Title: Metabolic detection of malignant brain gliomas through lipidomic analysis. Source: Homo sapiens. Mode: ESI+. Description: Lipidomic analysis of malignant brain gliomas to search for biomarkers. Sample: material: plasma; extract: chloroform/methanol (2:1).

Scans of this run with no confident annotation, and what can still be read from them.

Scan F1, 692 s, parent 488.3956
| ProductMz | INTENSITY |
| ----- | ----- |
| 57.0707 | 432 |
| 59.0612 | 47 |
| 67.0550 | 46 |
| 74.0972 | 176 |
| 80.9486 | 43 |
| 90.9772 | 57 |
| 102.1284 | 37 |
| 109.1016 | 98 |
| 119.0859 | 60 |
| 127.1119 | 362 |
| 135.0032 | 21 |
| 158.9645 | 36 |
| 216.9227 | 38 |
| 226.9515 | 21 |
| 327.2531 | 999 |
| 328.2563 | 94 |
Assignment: Tentative composition C27H54NO6+.
Peak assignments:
327.2531: C19H35O4+
127.1119: C8H15O+
119.0859: C9H11+
109.1016: C8H13+
67.0550: C5H7+
57.0707: C4H9+

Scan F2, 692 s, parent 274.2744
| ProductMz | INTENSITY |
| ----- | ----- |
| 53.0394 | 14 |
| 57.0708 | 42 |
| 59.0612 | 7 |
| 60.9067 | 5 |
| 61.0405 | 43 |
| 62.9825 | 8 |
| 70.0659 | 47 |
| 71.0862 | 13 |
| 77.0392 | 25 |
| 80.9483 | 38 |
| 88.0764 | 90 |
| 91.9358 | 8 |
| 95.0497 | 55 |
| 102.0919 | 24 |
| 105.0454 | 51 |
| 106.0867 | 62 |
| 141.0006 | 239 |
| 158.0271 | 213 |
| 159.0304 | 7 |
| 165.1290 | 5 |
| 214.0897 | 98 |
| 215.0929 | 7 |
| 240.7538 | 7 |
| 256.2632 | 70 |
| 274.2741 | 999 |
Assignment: The ion is C16H36NO2+.

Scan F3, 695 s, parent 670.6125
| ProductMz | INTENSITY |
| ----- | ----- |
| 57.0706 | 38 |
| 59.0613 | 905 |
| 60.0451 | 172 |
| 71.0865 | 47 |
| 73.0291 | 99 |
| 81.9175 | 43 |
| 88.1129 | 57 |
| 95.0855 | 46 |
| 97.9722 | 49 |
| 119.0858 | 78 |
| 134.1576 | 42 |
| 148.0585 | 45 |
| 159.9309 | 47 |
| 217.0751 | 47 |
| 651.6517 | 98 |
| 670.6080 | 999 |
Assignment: Low-mass fragments fit 119.0858 C9H11+, 95.0855 C7H11+, 88.1129 C5H14N+, 73.0291 C3H5O2+, 71.0865 C5H11+, 60.0451 C2H6NO+, 59.0613 C2H7N2+. No confident formula. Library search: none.

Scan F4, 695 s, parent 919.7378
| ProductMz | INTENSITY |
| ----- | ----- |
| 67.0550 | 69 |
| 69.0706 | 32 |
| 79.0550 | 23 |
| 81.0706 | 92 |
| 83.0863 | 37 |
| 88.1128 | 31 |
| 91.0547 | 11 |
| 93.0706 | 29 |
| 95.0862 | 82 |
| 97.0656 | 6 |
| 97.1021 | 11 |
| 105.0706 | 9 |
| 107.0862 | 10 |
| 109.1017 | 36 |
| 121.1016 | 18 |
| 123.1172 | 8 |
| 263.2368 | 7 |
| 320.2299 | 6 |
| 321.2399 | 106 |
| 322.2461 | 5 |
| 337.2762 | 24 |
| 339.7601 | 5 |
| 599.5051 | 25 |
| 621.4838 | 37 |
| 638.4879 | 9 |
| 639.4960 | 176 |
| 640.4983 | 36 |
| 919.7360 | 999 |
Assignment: Tentative composition C57H100NaO7+.
Peak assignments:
919.7360: precursor
639.4960: C39H68NaO5+
621.4838: C39H66NaO4+
337.2762: C21H37O3+
321.2399: C18H34NaO3+
123.1172: C9H15+
121.1016: C9H13+
109.1017: C8H13+
107.0862: C8H11+
105.0706: C8H9+
97.1021: C7H13+
95.0862: C7H11+
93.0706: C7H9+
91.0547: C7H7+
83.0863: C6H11+
81.0706: C6H9+
79.0550: C6H7+
69.0706: C5H9+
67.0550: C5H7+

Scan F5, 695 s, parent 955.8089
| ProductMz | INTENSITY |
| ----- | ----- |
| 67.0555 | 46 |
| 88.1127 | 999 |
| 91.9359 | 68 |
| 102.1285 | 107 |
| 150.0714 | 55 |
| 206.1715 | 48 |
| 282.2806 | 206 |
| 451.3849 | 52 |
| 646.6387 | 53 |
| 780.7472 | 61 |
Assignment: Tentative composition C59H107N2O7+. This ion alone may not settle the call.
Peak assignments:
780.7472: C49H98NO5+
282.2806: C18H36NO+
102.1285: C6H16N+
88.1127: C5H14N+
67.0555: C5H7+

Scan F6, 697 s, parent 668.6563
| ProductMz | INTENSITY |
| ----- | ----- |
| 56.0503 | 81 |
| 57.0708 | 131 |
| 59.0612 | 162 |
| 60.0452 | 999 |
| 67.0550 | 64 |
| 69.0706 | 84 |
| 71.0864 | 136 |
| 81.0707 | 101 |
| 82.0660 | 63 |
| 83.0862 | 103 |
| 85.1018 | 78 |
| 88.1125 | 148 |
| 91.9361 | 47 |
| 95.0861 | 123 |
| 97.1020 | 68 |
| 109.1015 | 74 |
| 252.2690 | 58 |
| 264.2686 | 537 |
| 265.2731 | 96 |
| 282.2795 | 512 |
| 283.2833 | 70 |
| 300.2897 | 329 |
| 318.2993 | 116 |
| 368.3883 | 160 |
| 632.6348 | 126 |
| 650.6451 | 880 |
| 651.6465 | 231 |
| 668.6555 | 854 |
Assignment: Likely the lipid Cer 42:0;O3 (C42H85NO4, [M+H]+).
Peak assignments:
668.6555: precursor
650.6451: C42H84NO3+
632.6348: C42H82NO2+
368.3883: C24H50NO+
300.2897: C18H38NO2+
282.2795: C18H36NO+
264.2686: C18H34N+
252.2690: C17H34N+
109.1015: C8H13+
97.1020: C7H13+
95.0861: C7H11+
88.1125: C5H14N+
85.1018: C6H13+
83.0862: C6H11+
82.0660: C5H8N+
81.0707: C6H9+
71.0864: C5H11+
69.0706: C5H9+
67.0550: C5H7+
60.0452: C2H6NO+
57.0708: C4H9+
56.0503: C3H6N+

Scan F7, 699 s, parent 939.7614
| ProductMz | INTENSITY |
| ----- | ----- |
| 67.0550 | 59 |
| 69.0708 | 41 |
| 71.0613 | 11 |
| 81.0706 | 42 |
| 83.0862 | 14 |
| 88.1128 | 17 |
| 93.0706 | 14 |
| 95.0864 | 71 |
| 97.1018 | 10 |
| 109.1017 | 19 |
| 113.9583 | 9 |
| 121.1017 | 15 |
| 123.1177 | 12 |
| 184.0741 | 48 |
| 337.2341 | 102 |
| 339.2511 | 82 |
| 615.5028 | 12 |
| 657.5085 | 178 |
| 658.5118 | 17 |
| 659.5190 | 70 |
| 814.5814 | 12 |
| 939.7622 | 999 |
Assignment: Tentative composition C57H104NaO8+.
Peak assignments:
939.7622: precursor
615.5028: C39H67O5+
339.2511: C18H36NaO4+
337.2341: C18H34NaO4+
184.0741: C9H12O4+•
123.1177: C9H15+
121.1017: C9H13+
109.1017: C8H13+
97.1018: C7H13+
95.0864: C7H11+
93.0706: C7H9+
83.0862: C6H11+
81.0706: C6H9+
69.0708: C5H9+
67.0550: C5H7+

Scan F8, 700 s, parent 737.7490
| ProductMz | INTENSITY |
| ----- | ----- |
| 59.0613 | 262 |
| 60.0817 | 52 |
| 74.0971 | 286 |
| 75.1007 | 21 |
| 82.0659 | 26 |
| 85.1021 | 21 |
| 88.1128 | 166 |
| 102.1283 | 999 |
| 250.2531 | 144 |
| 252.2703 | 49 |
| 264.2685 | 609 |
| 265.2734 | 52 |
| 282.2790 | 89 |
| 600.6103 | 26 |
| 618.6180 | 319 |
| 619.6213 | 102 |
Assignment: Low-mass fragments fit 102.1283 C6H16N+, 88.1128 C5H14N+, 74.0971 C4H12N+, 60.0817 C3H10N+, 59.0613 C2H7N2+. Ranked ion formulas (unconfirmed): C47H97N2O3+ (score 0.33, explains 77%). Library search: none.

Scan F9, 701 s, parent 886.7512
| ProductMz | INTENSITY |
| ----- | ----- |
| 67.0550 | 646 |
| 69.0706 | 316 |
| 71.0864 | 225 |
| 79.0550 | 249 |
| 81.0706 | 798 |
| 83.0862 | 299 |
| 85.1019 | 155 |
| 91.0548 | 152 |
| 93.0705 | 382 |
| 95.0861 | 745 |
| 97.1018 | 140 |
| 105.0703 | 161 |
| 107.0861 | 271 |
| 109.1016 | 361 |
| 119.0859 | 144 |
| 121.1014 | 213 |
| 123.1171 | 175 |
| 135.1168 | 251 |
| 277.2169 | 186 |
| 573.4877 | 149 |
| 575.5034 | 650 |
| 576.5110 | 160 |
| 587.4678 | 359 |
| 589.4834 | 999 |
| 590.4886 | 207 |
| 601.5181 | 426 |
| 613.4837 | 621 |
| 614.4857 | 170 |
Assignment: Tentative composition C55H100NO7+.
Peak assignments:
613.4837: C39H65O5+
601.5181: C39H69O4+
589.4834: C37H65O5+
587.4678: C37H63O5+
576.5110: C37H68O4+•
575.5034: C37H67O4+
573.4877: C37H65O4+
277.2169: C18H29O2+
135.1168: C10H15+
123.1171: C9H15+
121.1014: C9H13+
119.0859: C9H11+
109.1016: C8H13+
107.0861: C8H11+
105.0703: C8H9+
97.1018: C7H13+
95.0861: C7H11+
93.0705: C7H9+
91.0548: C7H7+
85.1019: C6H13+
83.0862: C6H11+
81.0706: C6H9+
79.0550: C6H7+
71.0864: C5H11+
69.0706: C5H9+
67.0550: C5H7+

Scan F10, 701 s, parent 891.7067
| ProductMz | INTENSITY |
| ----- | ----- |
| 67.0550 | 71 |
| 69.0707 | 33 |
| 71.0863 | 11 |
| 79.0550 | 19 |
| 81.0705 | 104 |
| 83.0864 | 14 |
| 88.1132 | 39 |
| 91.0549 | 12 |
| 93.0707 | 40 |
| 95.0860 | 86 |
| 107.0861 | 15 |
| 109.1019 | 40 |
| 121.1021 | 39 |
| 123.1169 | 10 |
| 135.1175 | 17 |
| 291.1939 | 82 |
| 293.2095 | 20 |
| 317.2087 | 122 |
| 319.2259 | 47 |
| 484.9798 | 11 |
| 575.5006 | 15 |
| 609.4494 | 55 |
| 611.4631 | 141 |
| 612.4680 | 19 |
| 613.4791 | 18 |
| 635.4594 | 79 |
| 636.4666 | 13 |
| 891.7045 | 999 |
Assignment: Tentative composition C55H96NaO7+.
Peak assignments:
891.7045: precursor
613.4791: C37H66NaO5+
611.4631: C37H64NaO5+
609.4494: C37H62NaO5+
575.5006: C35H68NaO4+
319.2259: C18H32NaO3+
317.2087: C18H30NaO3+
293.2095: C16H30NaO3+
291.1939: C16H28NaO3+
135.1175: C10H15+
123.1169: C9H15+
121.1021: C9H13+
109.1019: C8H13+
107.0861: C8H11+
95.0860: C7H11+
93.0707: C7H9+
91.0549: C7H7+
83.0864: C6H11+
81.0705: C6H9+
79.0550: C6H7+
71.0863: C5H11+
69.0707: C5H9+
67.0550: C5H7+

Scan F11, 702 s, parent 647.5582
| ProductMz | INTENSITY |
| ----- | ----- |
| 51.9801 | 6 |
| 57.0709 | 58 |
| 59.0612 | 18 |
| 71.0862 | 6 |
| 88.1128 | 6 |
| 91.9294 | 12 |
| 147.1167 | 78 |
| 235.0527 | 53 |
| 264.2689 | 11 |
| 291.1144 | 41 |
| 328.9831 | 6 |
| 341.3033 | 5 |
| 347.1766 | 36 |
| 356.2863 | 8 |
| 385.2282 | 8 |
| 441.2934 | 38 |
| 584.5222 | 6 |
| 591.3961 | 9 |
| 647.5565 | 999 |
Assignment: The ion is C39H76NaO5+. This scan alone may not settle the call.

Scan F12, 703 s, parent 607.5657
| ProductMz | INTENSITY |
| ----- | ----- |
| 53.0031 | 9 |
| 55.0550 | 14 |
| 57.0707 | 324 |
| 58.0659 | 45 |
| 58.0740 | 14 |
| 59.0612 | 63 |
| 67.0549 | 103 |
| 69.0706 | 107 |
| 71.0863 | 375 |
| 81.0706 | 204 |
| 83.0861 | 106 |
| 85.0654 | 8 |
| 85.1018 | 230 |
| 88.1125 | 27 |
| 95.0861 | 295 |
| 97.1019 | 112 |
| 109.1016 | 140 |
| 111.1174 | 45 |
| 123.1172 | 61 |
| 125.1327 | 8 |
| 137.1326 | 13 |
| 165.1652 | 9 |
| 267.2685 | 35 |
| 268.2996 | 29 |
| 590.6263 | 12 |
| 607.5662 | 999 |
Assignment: Ion C39H75O4+, likely [M+H-H2O]+ of C39H76O5; structure open.
Peak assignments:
607.5662: precursor
267.2685: C18H35O+
123.1172: C9H15+
111.1174: C8H15+
109.1016: C8H13+
97.1019: C7H13+
95.0861: C7H11+
85.1018: C6H13+
83.0861: C6H11+
81.0706: C6H9+
71.0863: C5H11+
69.0706: C5H9+
67.0549: C5H7+
57.0707: C4H9+

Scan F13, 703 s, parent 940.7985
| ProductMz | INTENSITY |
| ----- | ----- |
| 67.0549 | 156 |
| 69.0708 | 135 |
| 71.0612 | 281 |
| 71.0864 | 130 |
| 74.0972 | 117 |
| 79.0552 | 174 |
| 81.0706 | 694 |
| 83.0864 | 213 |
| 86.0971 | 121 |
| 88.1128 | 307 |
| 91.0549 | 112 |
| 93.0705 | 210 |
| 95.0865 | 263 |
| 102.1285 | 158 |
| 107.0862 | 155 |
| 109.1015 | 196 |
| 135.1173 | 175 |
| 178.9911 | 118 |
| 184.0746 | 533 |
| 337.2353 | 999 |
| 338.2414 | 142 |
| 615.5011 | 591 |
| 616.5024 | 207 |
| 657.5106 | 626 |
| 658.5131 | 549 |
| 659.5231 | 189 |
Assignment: Low-mass fragments fit 135.1173 C10H15+, 109.1015 C8H13+, 107.0862 C8H11+, 102.1285 C6H16N+, 95.0865 C7H11+, 93.0705 C7H9+, 91.0549 C7H7+, 88.1128 C5H14N+, 86.0971 C5H12N+, 83.0864 C6H11+, 81.0706 C6H9+, 79.0552 C6H7+, 74.0972 C4H12N+, 71.0864 C5H11+, 71.0612 C3H7N2+, 69.0708 C5H9+, 67.0549 C5H7+. No confident formula. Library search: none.

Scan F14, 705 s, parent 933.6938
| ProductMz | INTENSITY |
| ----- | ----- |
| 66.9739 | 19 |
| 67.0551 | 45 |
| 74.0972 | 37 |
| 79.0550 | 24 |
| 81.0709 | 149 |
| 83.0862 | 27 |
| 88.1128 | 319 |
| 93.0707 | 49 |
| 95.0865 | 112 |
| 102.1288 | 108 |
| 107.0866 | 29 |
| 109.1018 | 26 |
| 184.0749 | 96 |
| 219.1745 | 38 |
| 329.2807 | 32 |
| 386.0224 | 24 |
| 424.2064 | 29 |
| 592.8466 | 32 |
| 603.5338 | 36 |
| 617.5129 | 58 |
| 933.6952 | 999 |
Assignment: Low-mass fragments fit 109.1018 C8H13+, 107.0866 C8H11+, 102.1288 C6H16N+, 95.0865 C7H11+, 93.0707 C7H9+, 88.1128 C5H14N+, 83.0862 C6H11+, 81.0709 C6H9+, 79.0550 C6H7+, 74.0972 C4H12N+, 67.0551 C5H7+. No confident formula. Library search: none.

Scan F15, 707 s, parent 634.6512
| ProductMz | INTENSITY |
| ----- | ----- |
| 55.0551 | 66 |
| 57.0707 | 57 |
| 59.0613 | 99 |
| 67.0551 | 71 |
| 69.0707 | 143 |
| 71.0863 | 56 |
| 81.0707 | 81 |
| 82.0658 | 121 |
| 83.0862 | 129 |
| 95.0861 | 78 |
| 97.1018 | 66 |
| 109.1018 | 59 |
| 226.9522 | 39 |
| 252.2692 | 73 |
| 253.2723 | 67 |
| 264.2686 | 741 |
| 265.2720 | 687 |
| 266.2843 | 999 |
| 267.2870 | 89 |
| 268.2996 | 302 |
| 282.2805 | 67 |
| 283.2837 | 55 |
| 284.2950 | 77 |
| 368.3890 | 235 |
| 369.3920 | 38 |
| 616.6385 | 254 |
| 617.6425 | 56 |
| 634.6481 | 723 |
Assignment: Ion C42H84NO2+, likely [M+H]+ of C42H83NO2; structure open.
Peak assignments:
634.6481: precursor
616.6385: C42H82NO+
368.3890: C24H50NO+
284.2950: C18H38NO+
282.2805: C18H36NO+
268.2996: C18H38N+
266.2843: C18H36N+
264.2686: C18H34N+
252.2692: C17H34N+
109.1018: C8H13+
97.1018: C7H13+
95.0861: C7H11+
83.0862: C6H11+
82.0658: C5H8N+
81.0707: C6H9+
71.0863: C5H11+
69.0707: C5H9+
67.0551: C5H7+
57.0707: C4H9+
55.0551: C4H7+
Candidates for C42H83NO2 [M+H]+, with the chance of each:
N-[(2S,3R)-3-hydroxyoctadecan-2-yl]tetracos-15-enamide, CCCCCCCCC=CCCCCCCCCCCCCCC(=O)NC(C)C(O)CCCCCCCCCCCCCCC 15%
CCCCCCCCC=CCCCCCCCCCCCCCC(=O)NCCCCCCCCCCCCCCCCCCO (in silico) 7%
something else 78%

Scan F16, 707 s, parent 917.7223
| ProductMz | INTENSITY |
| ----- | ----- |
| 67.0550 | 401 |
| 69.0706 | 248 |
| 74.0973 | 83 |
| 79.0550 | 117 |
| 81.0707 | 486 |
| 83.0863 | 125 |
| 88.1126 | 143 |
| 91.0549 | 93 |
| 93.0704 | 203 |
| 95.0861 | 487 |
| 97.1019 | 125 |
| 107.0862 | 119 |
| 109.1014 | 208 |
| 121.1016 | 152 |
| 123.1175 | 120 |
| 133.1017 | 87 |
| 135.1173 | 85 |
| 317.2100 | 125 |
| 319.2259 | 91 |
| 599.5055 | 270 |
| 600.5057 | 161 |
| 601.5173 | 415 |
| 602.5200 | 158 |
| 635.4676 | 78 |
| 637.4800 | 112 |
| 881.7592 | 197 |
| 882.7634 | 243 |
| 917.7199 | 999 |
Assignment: Tentative composition C57H98NaO7+.
Peak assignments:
917.7199: precursor
637.4800: C39H66NaO5+
601.5173: C37H70NaO4+
319.2259: C18H32NaO3+
317.2100: C18H30NaO3+
135.1173: C10H15+
133.1017: C10H13+
123.1175: C9H15+
121.1016: C9H13+
109.1014: C8H13+
107.0862: C8H11+
97.1019: C7H13+
95.0861: C7H11+
93.0704: C7H9+
91.0549: C7H7+
83.0863: C6H11+
81.0707: C6H9+
79.0550: C6H7+
69.0706: C5H9+
67.0550: C5H7+

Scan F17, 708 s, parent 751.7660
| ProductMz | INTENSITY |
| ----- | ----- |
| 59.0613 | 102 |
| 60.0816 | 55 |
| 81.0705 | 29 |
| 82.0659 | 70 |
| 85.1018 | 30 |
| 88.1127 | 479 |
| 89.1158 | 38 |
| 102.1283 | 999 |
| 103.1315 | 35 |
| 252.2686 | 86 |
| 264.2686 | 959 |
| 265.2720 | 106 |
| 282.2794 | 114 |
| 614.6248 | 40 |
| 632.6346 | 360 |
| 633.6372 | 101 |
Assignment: Ion C48H99N2O3+, likely [M+NH4]+ of C48H95NO3; structure open. This scan alone may not settle the call.
Peak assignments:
282.2794: C18H36NO+
264.2686: C18H34N+
252.2686: C17H34N+
102.1283: C6H16N+
88.1127: C5H14N+
82.0659: C5H8N+
60.0816: C3H10N+
59.0613: C2H7N2+

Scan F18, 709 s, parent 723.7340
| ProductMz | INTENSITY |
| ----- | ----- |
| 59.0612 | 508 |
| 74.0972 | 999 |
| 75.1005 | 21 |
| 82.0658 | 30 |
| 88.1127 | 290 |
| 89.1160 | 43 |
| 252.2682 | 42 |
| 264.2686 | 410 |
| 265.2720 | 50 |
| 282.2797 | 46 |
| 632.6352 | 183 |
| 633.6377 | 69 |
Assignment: Likely the lipid Cer 46:1;O2 (C46H91NO3, [M+NH4]+).
Peak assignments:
282.2797: C18H36NO+
264.2686: C18H34N+
252.2682: C17H34N+
88.1127: C5H14N+
74.0972: C4H12N+
59.0612: C2H7N2+

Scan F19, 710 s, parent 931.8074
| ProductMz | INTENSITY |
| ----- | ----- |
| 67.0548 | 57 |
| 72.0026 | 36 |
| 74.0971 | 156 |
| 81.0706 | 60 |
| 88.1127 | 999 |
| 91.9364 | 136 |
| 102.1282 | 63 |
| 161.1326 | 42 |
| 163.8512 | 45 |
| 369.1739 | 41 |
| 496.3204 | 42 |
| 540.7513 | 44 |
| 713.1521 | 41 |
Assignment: Tentative composition C57H107N2O7+. This ion alone may not settle the call.
Peak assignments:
161.1326: C12H17+
102.1282: C6H16N+
88.1127: C5H14N+
81.0706: C6H9+
74.0971: C4H12N+
67.0548: C5H7+
